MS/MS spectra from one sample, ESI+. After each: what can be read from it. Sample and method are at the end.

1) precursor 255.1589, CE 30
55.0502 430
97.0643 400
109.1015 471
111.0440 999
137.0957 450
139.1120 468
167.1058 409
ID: Ion formula probably C14H23O4+. Estimated probability 0.65. The spectrum may be mixed. RT = 0.5 min.
Possible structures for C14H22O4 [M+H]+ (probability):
3,10-dioxabicyclo[10.4.0]hexadecane-4,9-dione, O=C1CCCCC(=O)OCC2CCCCC2CO1: 7%
[(2S)-5-oxo-2H-pyran-2-yl]methyl octanoate, CCCCCCCC(=O)OCC1C=CC(=O)CO1: 4%
CC=C(C)C(=O)OC(C)C=C(C=CC(C)O)CO (in silico): 3%
none of these: 86%
Fragment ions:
167.1058 = C10H15O2+ (loss of C4H8O2)
139.1120 = C9H15O+
137.0957 = C9H13O+
111.0440 = C6H7O2+
109.1015 = C8H13+
97.0643 = C6H9O+

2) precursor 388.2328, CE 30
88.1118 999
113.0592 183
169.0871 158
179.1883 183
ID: Ion formula probably C19H34NO7+. A better scan would help confirm this. Estimated probability 0.80. The spectrum may be mixed. RT = 0.5 min.
Fragment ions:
113.0592 = C6H9O2+
88.1118 = C5H14N+

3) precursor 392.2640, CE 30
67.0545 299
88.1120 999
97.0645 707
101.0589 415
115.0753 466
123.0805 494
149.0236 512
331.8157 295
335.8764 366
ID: Ion formula probably C19H38NO7+. Estimated probability 0.65. The spectrum may be mixed. RT = 0.5 min.
Fragment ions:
149.0236 = C8H5O3+
123.0805 = C8H11O+
115.0753 = C6H11O2+
101.0589 = C5H9O2+
97.0645 = C6H9O+
88.1120 = C5H14N+
67.0545 = C5H7+

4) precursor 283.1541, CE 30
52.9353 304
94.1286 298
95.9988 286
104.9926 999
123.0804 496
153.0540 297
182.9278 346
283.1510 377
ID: Ion formula probably C15H23O5+. This ion alone may not settle the call. Some main peaks are unassigned, so the spectrum may be mixed. The spectrum may be mixed. RT = 0.5 min

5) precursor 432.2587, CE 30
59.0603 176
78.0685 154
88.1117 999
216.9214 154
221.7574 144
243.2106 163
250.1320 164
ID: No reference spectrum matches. No formula scored well. Fragments with one fitting formula: 88.1117 C5H14N+, 59.0603 C2H7N2+. The spectrum may be mixed. RT = 0.5 min

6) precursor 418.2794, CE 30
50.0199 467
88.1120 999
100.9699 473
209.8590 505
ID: Ion formula probably C21H40NO7+. A better scan would help confirm this. The spectrum may be mixed. RT = 0.5 min

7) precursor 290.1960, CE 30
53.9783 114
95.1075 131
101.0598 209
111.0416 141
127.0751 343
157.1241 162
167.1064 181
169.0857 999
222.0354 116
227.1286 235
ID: Ion formula probably C14H28NO5+. The call may need more than this one scan. Some main peaks are unassigned, so the spectrum may be mixed. The spectrum may be mixed. RT = 0.5 min

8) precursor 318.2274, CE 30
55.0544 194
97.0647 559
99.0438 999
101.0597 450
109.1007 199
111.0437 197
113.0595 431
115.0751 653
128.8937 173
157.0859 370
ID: Ion formula probably C16H32NO5+. Estimated probability 0.83. The spectrum may be mixed. RT = 0.5 min.
Fragment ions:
157.0859 = C8H13O3+
115.0751 = C6H11O2+
113.0595 = C6H9O2+
111.0437 = C6H7O2+
109.1007 = C8H13+
101.0597 = C5H9O2+
99.0438 = C5H7O2+
97.0647 = C6H9O+
55.0544 = C4H7+

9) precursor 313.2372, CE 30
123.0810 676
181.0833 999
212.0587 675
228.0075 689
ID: Ion formula probably C18H33O4+. Some main peaks are unassigned, so the spectrum may be mixed. The spectrum may be mixed. RT = 0.5 min

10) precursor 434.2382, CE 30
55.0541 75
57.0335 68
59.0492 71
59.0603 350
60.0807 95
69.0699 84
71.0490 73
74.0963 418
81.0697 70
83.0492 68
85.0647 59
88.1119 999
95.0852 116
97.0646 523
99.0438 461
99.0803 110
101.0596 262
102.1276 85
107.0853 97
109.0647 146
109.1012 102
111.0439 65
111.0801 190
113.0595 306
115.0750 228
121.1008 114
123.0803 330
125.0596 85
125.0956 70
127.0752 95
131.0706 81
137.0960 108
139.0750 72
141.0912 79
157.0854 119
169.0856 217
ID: Ion formula probably C20H36NO9+. Estimated probability 0.62. The spectrum may be mixed. RT = 0.5 min.
Fragment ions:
169.0856 = C9H13O3+
157.0854 = C8H13O3+
141.0912 = C8H13O2+
139.0750 = C8H11O2+
137.0960 = C9H13O+
131.0706 = C6H11O3+
127.0752 = C7H11O2+
125.0956 = C8H13O+
125.0596 = C7H9O2+
123.0803 = C8H11O+
121.1008 = C9H13+
115.0750 = C6H11O2+
113.0595 = C6H9O2+
111.0801 = C7H11O+
111.0439 = C6H7O2+
109.1012 = C8H13+
109.0647 = C7H9O+
107.0853 = C8H11+
101.0596 = C5H9O2+
99.0803 = C6H11O+
99.0438 = C5H7O2+
97.0646 = C6H9O+
95.0852 = C7H11+
85.0647 = C5H9O+
83.0492 = C5H7O+
81.0697 = C6H9+
71.0490 = C4H7O+
69.0699 = C5H9+
59.0492 = C3H7O+
57.0335 = C3H5O+
55.0541 = C4H7+

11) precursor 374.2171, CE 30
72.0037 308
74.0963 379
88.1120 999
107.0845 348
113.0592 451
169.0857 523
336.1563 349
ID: Ion formula probably C18H32NO7+. A better scan would help confirm this. Estimated probability 0.83. The spectrum may be mixed. RT = 0.5 min.
Fragment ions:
169.0857 = C9H13O3+
113.0592 = C6H9O2+
107.0845 = C8H11+
88.1120 = C5H14N+
74.0963 = C4H12N+

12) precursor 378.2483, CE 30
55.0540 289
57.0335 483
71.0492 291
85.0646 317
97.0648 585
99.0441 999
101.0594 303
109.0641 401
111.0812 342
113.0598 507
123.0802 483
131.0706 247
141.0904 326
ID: Likely formula C18H32O7 ([M+NH4]+, ion C18H36NO7+). Estimated probability 0.87. The spectrum may be mixed. RT = 0.5 min.
Fragment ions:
141.0904 = C8H13O2+
131.0706 = C6H11O3+
123.0802 = C8H11O+
113.0598 = C6H9O2+
111.0812 = C7H11O+
109.0641 = C7H9O+
101.0594 = C5H9O2+
99.0441 = C5H7O2+
97.0648 = C6H9O+
85.0646 = C5H9O+
71.0492 = C4H7O+
57.0335 = C3H5O+
55.0540 = C4H7+

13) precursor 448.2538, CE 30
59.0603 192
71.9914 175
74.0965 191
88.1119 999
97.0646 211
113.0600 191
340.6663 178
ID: Ion formula probably C21H38NO9+. This ion alone may not settle the call. Estimated probability 0.72. The spectrum may be mixed. RT = 0.5 min.
Fragment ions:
113.0600 = C6H9O2+
97.0646 = C6H9O+
88.1119 = C5H14N+
74.0965 = C4H12N+

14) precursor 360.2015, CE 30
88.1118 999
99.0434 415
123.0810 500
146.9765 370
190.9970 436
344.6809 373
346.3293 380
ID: Ion formula probably C17H30NO7+. A better scan would help confirm this. Estimated probability 0.82. The spectrum may be mixed. RT = 0.5 min.
Fragment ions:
123.0810 = C8H11O+
99.0434 = C5H7O2+
88.1118 = C5H14N+

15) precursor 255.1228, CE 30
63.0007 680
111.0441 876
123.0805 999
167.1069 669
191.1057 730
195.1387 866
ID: Ion formula probably C13H19O5+. Estimated probability 0.69. The spectrum may be mixed. RT = 0.5 min.
Fragment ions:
191.1057 = C12H15O2+ (loss of CH2O2 + H2O)
167.1069 = C10H15O2+ (loss of C3H4O3)
123.0805 = C8H11O+
111.0441 = C6H7O2+

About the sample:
Instrument: Thermo Orbitrap ID-X Tribrid
Run type: pooled QC
Method: positive mode lipidomics, C18
Run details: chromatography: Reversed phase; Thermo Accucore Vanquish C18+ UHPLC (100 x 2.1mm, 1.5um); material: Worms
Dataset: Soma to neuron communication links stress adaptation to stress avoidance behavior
